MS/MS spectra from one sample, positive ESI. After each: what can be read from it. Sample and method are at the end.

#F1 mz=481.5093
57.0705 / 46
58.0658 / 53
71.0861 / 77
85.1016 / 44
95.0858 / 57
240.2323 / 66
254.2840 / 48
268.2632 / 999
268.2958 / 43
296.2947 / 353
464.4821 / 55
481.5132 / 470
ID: Ion formula probably C31H65N2O+. Retention 5.3 min.
Peak formulas, by exact mass: m/z 481.5132 C31H65N2O+ precursor | m/z 296.2947 C19H38NO+ | m/z 268.2632 C17H34NO+ | m/z 254.2840 C17H36N+ | m/z 240.2323 C15H30NO+ | m/z 95.0858 C7H11+ | m/z 85.1016 C6H13+ | m/z 71.0861 C5H11+ | m/z 58.0658 C3H8N+ | m/z 57.0705 C4H9+

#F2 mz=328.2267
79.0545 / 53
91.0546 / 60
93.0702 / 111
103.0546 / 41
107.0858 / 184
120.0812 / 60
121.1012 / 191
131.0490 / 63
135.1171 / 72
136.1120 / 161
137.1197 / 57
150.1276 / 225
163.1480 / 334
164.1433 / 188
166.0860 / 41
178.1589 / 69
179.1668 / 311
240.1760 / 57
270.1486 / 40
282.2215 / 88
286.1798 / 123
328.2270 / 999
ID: Ion C21H30NO2+, likely [M+H]+ of C21H29NO2; structure open. Class: Carboxylic acids and derivatives. Retention 4.6 min.
Peak formulas, by exact mass: m/z 328.2270 C21H30NO2+ precursor | m/z 282.2215 C20H28N+ (CH2O2 lost) | m/z 270.1486 C17H20NO2+ (C4H10 lost) | m/z 240.1760 C17H22N+ (C4H8O2 lost) | m/z 178.1589 C12H20N+ | m/z 166.0860 C9H12NO2+ | m/z 164.1433 C11H18N+ | m/z 163.1480 C12H19+ | m/z 150.1276 C10H16N+ | m/z 136.1120 C9H14N+ | m/z 135.1171 C10H15+ | m/z 131.0490 C9H7O+ | m/z 121.1012 C9H13+ | m/z 120.0812 C8H10N+ | m/z 107.0858 C8H11+ | m/z 103.0546 C8H7+ | m/z 93.0702 C7H9+ | m/z 91.0546 C7H7+ | m/z 79.0545 C6H7+

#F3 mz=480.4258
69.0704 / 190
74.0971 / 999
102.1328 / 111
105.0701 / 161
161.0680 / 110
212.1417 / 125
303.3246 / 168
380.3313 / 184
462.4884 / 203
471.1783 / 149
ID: By mass alone: 105.0701 C8H9+, 69.0704 C5H9+. Retention 5.4 min.

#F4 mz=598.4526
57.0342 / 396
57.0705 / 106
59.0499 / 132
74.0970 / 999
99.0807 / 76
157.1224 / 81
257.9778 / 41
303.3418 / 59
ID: By mass alone: 157.1224 C9H17O2+, 99.0807 C6H11O+, 74.0970 C4H12N+. Retention 5.1 min.

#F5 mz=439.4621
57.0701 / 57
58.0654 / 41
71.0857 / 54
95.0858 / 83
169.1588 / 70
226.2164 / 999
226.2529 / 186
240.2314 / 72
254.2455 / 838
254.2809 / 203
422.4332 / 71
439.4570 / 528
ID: By mass alone: 169.1588 C11H21O+, 95.0858 C7H11+, 71.0857 C5H11+, 57.0701 C4H9+. Retention 5.2 min.

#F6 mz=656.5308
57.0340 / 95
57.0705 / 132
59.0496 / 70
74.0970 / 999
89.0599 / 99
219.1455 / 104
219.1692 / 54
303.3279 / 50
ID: By mass alone: 89.0599 C4H9O2+, 74.0970 C4H12N+, 59.0496 C3H7O+, 57.0705 C4H9+, 57.0340 C3H5O+. Retention 5.3 min.

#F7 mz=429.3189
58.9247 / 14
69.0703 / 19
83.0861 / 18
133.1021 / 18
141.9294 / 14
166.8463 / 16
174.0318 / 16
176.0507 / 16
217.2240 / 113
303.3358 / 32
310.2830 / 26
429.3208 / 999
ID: The ion is C22H46NaO6+. Another ion of the same compound would help confirm this. Retention 5.3 min.

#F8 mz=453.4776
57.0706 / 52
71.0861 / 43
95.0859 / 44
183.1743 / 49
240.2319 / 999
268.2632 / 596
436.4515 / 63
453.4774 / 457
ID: Ion C29H61N2O+, likely [M+H]+ of C29H60N2O; structure open. Retention 5.1 min.
Peak formulas, by exact mass: m/z 453.4774 C29H61N2O+ precursor | m/z 436.4515 C29H58NO+ (NH3 lost) | m/z 268.2632 C17H34NO+ | m/z 240.2319 C15H30NO+ | m/z 183.1743 C12H23O+ | m/z 95.0859 C7H11+ | m/z 71.0861 C5H11+ | m/z 57.0706 C4H9+

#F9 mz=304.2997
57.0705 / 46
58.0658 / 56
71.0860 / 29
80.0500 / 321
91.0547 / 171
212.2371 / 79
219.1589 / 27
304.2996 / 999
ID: [M]+ of C21H38N; a weak lead is Benzododecinium, CCCCCCCCCCCC[N+](C)(C)Cc1ccccc1 or something close to it. Retention 5.1 min.
Peak formulas, by exact mass: m/z 304.2996 C21H38N+ precursor | m/z 212.2371 C14H30N+ (C7H8 lost) | m/z 91.0547 C7H7+ | m/z 80.0500 C5H6N+ | m/z 71.0860 C5H11+ | m/z 58.0658 C3H8N+ | m/z 57.0705 C4H9+
Structure candidates for C21H38N [M]+, most likely first: Benzododecinium, CCCCCCCCCCCC[N+](C)(C)Cc1ccccc1 0.70 | Cetylpyridinium, CCCCCCCCCCCCCCCC[n+]1ccccc1 0.06 | not listed 0.24

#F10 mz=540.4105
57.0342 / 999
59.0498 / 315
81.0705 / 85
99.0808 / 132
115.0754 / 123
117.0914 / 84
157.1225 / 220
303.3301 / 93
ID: Ion C27H58NO9+, likely [M+NH4]+ of C27H54O9; structure open. Retention 4.7 min.
Peak formulas, by exact mass: m/z 157.1225 C9H17O2+ | m/z 117.0914 C6H13O2+ | m/z 115.0754 C6H11O2+ | m/z 99.0808 C6H11O+ | m/z 81.0705 C6H9+ | m/z 59.0498 C3H7O+ | m/z 57.0342 C3H5O+
Structure candidates for C27H54O9 [M+NH4]+, most likely first: C=CCOCC(C)OCC(C)OCC(C)OCC(C)OCC(C)OCC(C)OCC(C)OCC(C)O (in silico) 0.19 | C=CCOC(C)COC(C)COC(C)COC(C)COC(C)COC(C)COC(C)COC(C)CO (in silico) 0.03 | not listed 0.78

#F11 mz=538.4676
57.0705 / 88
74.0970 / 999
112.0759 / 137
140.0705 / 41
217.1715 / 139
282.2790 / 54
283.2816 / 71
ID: By mass alone: 112.0759 C6H10NO+, 74.0970 C4H12N+, 57.0705 C4H9+. Retention 5.3 min.

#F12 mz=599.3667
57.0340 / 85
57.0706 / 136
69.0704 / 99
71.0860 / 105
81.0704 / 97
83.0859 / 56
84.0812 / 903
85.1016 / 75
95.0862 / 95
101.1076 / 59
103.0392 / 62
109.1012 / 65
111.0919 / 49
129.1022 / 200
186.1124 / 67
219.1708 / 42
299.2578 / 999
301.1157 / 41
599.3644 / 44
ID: By mass alone: 129.1022 C6H13N2O+, 109.1012 C8H13+, 103.0392 C4H7O3+, 101.1076 C5H13N2+, 95.0862 C7H11+, 85.1016 C6H13+, 84.0812 C5H10N+, 83.0859 C6H11+, 81.0704 C6H9+, 71.0860 C5H11+, 69.0704 C5H9+, 57.0340 C3H5O+. Commonly read as 84.0812 (lysine or pipecolate immonium), though other structures fit. Retention 5.3 min.

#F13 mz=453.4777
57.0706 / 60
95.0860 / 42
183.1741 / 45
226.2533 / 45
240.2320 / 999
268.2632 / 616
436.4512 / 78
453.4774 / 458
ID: Ion C29H61N2O+, likely [M+H]+ of C29H60N2O; structure open. Retention 5.0 min.
Peak formulas, by exact mass: m/z 453.4774 C29H61N2O+ precursor | m/z 436.4512 C29H58NO+ (NH3 lost) | m/z 268.2632 C17H34NO+ | m/z 240.2320 C15H30NO+ | m/z 226.2533 C15H32N+ | m/z 183.1741 C12H23O+ | m/z 95.0860 C7H11+ | m/z 57.0706 C4H9+

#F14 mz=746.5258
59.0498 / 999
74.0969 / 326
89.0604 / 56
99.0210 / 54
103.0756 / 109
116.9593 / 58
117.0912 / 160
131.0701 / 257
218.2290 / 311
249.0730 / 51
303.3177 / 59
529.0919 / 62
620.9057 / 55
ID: The ion is C36H76NO14+. Class: Organooxygen compounds. A better scan would help confirm this. Retention 4.7 min.
Peak formulas, by exact mass: m/z 131.0701 C6H11O3+ | m/z 117.0912 C6H13O2+ | m/z 103.0756 C5H11O2+ | m/z 89.0604 C4H9O2+ | m/z 59.0498 C3H7O+

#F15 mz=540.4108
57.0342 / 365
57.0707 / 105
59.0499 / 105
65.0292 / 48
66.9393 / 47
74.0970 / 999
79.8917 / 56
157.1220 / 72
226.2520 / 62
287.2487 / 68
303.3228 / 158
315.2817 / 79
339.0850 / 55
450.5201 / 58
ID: The ion is C27H58NO9+. A better scan would help confirm this. Retention 4.9 min.
Peak formulas, by exact mass: m/z 157.1220 C9H17O2+ | m/z 59.0499 C3H7O+ | m/z 57.0707 C4H9+ | m/z 57.0342 C3H5O+

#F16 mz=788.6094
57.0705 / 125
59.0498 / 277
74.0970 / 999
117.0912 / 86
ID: By mass alone: 117.0912 C6H13O2+, 74.0970 C4H12N+. Retention 4.7 min.

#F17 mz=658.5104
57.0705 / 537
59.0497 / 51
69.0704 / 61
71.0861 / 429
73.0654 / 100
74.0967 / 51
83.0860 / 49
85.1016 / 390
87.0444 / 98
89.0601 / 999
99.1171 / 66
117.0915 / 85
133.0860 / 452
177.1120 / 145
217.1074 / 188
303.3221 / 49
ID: [M+NH4]+ of C33H68O11; a weak lead is C13-Alcohol-10-ethoxylate, CCCCCCCCCCCCCOCCOCCOCCOCCOCCOCCOCCOCCOCCOCCO or something close to it. Retention 5.3 min.
Peak formulas, by exact mass: m/z 217.1074 C10H17O5+ | m/z 177.1120 C8H17O4+ | m/z 133.0860 C6H13O3+ | m/z 117.0915 C6H13O2+ | m/z 99.1171 C7H15+ | m/z 89.0601 C4H9O2+ | m/z 87.0444 C4H7O2+ | m/z 85.1016 C6H13+ | m/z 83.0860 C6H11+ | m/z 73.0654 C4H9O+ | m/z 71.0861 C5H11+ | m/z 69.0704 C5H9+ | m/z 59.0497 C3H7O+ | m/z 57.0705 C4H9+
Structure candidates for C33H68O11 [M+NH4]+, most likely first: C13-Alcohol-10-ethoxylate, CCCCCCCCCCCCCOCCOCCOCCOCCOCCOCCOCCOCCOCCOCCO 0.38 | CC(C)CCCCCCCCCCOCCOCCOCCOCCOCCOCCOCCOCCOCCOCCO 0.04 | not listed 0.58

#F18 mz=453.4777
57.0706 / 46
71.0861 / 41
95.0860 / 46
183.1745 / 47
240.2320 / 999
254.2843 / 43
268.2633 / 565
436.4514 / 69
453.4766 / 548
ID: Ion C29H61N2O+, likely [M+H]+ of C29H60N2O; structure open. Retention 5.3 min.
Peak formulas, by exact mass: m/z 453.4766 C29H61N2O+ precursor | m/z 436.4514 C29H58NO+ (NH3 lost) | m/z 268.2633 C17H34NO+ | m/z 254.2843 C17H36N+ | m/z 240.2320 C15H30NO+ | m/z 183.1745 C12H23O+ | m/z 95.0860 C7H11+ | m/z 71.0861 C5H11+ | m/z 57.0706 C4H9+

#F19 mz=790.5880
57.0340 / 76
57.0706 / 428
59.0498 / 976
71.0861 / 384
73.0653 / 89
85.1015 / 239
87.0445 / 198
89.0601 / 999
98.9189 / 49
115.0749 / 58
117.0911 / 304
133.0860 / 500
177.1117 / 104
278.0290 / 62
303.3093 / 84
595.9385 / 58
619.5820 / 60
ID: Ion C39H84NO14+, likely [M+NH4]+ of C39H80O14; structure open. Retention 5.3 min.
Peak formulas, by exact mass: m/z 177.1117 C8H17O4+ | m/z 133.0860 C6H13O3+ | m/z 117.0911 C6H13O2+ | m/z 115.0749 C6H11O2+ | m/z 89.0601 C4H9O2+ | m/z 87.0445 C4H7O2+ | m/z 85.1015 C6H13+ | m/z 73.0653 C4H9O+ | m/z 71.0861 C5H11+ | m/z 59.0498 C3H7O+ | m/z 57.0706 C4H9+ | m/z 57.0340 C3H5O+
Structure candidates for C39H80O14 [M+NH4]+, most likely first: CCCCCCCCCCOCC(C)OCC(C)OCC(C)OCCOCCOCCOCCOCCOCCOCCOCCOCCOCCO (in silico) 0.15 | CCCCCCCCCCCCCOCCOCCOCCOCCOCCOCCOCCOCCOCCOCCOCCOCCOCCO 0.03 | not listed 0.82

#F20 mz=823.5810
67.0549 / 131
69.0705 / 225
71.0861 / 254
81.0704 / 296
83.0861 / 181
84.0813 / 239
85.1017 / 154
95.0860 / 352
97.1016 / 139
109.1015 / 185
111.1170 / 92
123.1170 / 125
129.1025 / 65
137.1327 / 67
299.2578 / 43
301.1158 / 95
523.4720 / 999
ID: [M+H]+ of C42H83N2O11P; a weak lead is CCCCCCCCCCCCCCC(=O)OCC(COP(=O)(O)OCC(O)COC(=O)C(N)CCCCN)OC(=O)CCCCCCCCCCCCCC or something close to it. Retention 5.4 min.
Peak formulas, by exact mass: m/z 523.4720 C33H63O4+ | m/z 301.1158 C9H22N2O7P+ | m/z 299.2578 C18H35O3+ | m/z 137.1327 C10H17+ | m/z 129.1025 C6H13N2O+ | m/z 123.1170 C9H15+ | m/z 111.1170 C8H15+ | m/z 109.1015 C8H13+ | m/z 97.1016 C7H13+ | m/z 95.0860 C7H11+ | m/z 85.1017 C6H13+ | m/z 84.0813 C5H10N+ | m/z 83.0861 C6H11+ | m/z 81.0704 C6H9+ | m/z 71.0861 C5H11+ | m/z 69.0705 C5H9+ | m/z 67.0549 C5H7+
Structure candidates for C42H83N2O11P [M+H]+, most likely first: CCCCCCCCCCCCCCC(=O)OCC(COP(=O)(O)OCC(O)COC(=O)C(N)CCCCN)OC(=O)CCCCCCCCCCCCCC 0.29 | CC(C)CCCCCCCCCCCC(=O)OCC(COP(=O)(O)OCC(O)COC(=O)C(N)CCCCN)OC(=O)CCCCCCCCCCCC(C)C (in silico) 0.06 | not listed 0.65

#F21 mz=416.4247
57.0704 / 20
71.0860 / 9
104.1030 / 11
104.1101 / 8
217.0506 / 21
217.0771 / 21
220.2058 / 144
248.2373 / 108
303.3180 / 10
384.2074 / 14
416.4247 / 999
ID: Ion C29H54N+, likely [M]+ of C29H54N; structure open. Retention 5.1 min.
Peak formulas, by exact mass: m/z 416.4247 C29H54N+ precursor | m/z 248.2373 C17H30N+ | m/z 220.2058 C15H26N+ | m/z 71.0860 C5H11+ | m/z 57.0704 C4H9+
Structure candidates for C29H54N [M]+, most likely first: 4-decyl-1-tetradecylpyridin-1-ium, CCCCCCCCCCCCCC[n+]1ccc(CCCCCCCCCC)cc1 0.24 | 3-decyl-1-tetradecylpyridin-1-ium, CCCCCCCCCCCCCC[n+]1cccc(CCCCCCCCCC)c1 0.12 | 1,4-didodecylpyridin-1-ium, CCCCCCCCCCCCc1cc[n+](CCCCCCCCCCCC)cc1 0.04 | CCCCCCCCCCCCCC[N+](C)(C)CCCCCCCc1ccccc1 (in silico) 0.03 | CCCCCCCCCCCC[N+](C)(C)CCCCCCCCCc1ccccc1 (in silico) 0.03 | not listed 0.54

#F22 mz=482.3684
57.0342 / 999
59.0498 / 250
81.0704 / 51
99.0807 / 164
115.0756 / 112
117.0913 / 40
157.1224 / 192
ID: Ion C24H52NO8+, likely [M+NH4]+ of C24H48O8; structure open. Retention 4.6 min.
Peak formulas, by exact mass: m/z 157.1224 C9H17O2+ | m/z 117.0913 C6H13O2+ | m/z 115.0756 C6H11O2+ | m/z 99.0807 C6H11O+ | m/z 81.0704 C6H9+ | m/z 59.0498 C3H7O+ | m/z 57.0342 C3H5O+
Structure candidates for C24H48O8 [M+NH4]+, most likely first: C=CCOCC(C)OCC(C)OCC(C)OCC(C)OCC(C)OCC(C)OCC(C)O (in silico) 0.22 | not listed 0.78

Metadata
Source: Staphylococcus
MS platform: Q Exactive HF
Preparation in this study: Butanol extraction of culture supernatant; LC-MS/MS on Q Exactive HF.
Project: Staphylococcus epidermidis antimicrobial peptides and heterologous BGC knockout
